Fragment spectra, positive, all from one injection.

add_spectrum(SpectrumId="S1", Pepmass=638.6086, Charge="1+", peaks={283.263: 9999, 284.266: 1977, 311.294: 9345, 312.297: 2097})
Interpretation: Tentative composition C40H80NO4+. It comes off at 21.2 min.

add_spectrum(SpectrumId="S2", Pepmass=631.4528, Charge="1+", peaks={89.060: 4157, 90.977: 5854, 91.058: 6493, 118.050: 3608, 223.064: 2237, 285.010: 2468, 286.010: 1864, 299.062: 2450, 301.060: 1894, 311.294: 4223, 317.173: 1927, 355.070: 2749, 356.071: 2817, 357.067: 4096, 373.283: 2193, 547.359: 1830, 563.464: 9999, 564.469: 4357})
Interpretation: Small ions: 118.050 C4H8NO3+, 89.060 C4H9O2+. Formula: undetermined. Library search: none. It comes off at 21.2 min.

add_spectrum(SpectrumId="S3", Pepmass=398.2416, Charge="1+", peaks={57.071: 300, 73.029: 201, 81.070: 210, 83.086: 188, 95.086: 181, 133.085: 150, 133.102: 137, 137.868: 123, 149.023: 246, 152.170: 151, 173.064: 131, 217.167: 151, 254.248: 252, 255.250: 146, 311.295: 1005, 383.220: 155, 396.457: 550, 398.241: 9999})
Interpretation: Tentative composition C21H33N3NaO3+. Another ion of the same compound would help confirm this. It comes off at 21.2 min.

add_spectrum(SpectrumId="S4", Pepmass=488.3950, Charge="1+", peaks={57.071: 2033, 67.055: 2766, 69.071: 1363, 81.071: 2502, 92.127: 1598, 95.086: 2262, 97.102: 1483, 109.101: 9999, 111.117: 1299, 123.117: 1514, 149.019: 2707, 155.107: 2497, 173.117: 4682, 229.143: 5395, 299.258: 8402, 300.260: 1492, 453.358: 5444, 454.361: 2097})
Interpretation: Tentative composition C27H54NO6+. It comes off at 21.1 min.
Peak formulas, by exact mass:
453.358 C27H49O5+ (loss of H2O + NH3)
299.258 C18H35O3+
229.143 C12H21O4+
173.117 C9H17O3+
155.107 C9H15O2+
123.117 C9H15+
111.117 C8H15+
109.101 C8H13+
97.102 C7H13+
95.086 C7H11+
81.071 C6H9+
69.071 C5H9+
67.055 C5H7+
57.071 C4H9+

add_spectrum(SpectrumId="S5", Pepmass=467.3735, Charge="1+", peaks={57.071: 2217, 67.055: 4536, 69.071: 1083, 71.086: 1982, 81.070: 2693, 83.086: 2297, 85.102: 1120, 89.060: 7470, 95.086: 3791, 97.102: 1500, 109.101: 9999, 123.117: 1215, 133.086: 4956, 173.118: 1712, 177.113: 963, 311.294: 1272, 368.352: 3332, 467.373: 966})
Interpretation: Tentative composition C28H51O5+. (p = 0.75). It comes off at 21.2 min.
Peak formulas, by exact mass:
467.373 C28H51O5+ precursor
173.118 C9H17O3+
123.117 C9H15+
109.101 C8H13+
97.102 C7H13+
95.086 C7H11+
85.102 C6H13+
83.086 C6H11+
81.070 C6H9+
71.086 C5H11+
69.071 C5H9+
67.055 C5H7+
57.071 C4H9+

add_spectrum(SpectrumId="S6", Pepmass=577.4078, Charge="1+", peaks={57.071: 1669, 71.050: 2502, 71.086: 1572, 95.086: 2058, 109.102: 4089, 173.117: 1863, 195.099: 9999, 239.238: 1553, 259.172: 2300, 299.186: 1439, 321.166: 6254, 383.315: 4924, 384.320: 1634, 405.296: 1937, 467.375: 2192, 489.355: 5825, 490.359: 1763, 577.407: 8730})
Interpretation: Tentative composition C32H58NaO7+. It comes off at 21.1 min.
Peak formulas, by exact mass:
489.355 C28H50NaO5+ (loss of C4H8O2)
467.375 C28H51O5+
383.315 C21H44NaO4+
299.186 C16H27O5+
239.238 C16H31O+
195.099 C9H16NaO3+
173.117 C9H17O3+
109.102 C8H13+
95.086 C7H11+
71.086 C5H11+
71.050 C4H7O+
57.071 C4H9+

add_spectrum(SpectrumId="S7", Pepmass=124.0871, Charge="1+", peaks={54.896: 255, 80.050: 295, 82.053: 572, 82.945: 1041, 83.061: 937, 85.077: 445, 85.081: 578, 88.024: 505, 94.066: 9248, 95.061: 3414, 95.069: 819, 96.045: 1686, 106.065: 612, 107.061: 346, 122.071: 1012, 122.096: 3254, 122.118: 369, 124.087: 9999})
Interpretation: Ion formula C6H10N3+; adduct and structure open. It comes off at 21.2 min.

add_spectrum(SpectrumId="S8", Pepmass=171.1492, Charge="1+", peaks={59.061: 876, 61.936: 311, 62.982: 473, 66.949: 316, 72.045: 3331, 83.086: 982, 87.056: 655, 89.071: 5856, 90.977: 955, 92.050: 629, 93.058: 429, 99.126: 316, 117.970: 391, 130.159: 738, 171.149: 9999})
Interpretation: [M+H]+ of C9H18N2O; best candidate, uncertain: 3-Cyclohexyl-1,1-dimethylurea, CN(C)C(=O)NC1CCCCC1. (p = 0.51). It comes off at 21.1 min.
Peak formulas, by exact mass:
171.149 C9H19N2O+ precursor
92.050 C6H6N+ (loss of C3H13NO)
89.071 C3H9N2O+ (loss of C6H10)
87.056 C3H7N2O+ (loss of C6H12)
83.086 C6H11+ (loss of C3H8N2O)
72.045 C3H6NO+ (loss of C6H13N)
59.061 C2H7N2+
Structure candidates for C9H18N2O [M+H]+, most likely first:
3-Cyclohexyl-1,1-dimethylurea, CN(C)C(=O)NC1CCCCC1 51%
something else 49%

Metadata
Source: Streptomyces nojiriensis
MS platform: Q Exactive HF
Study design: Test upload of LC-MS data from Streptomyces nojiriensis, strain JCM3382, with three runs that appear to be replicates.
Strain: JCM3382
Study: Test upload 20210730 test Data set
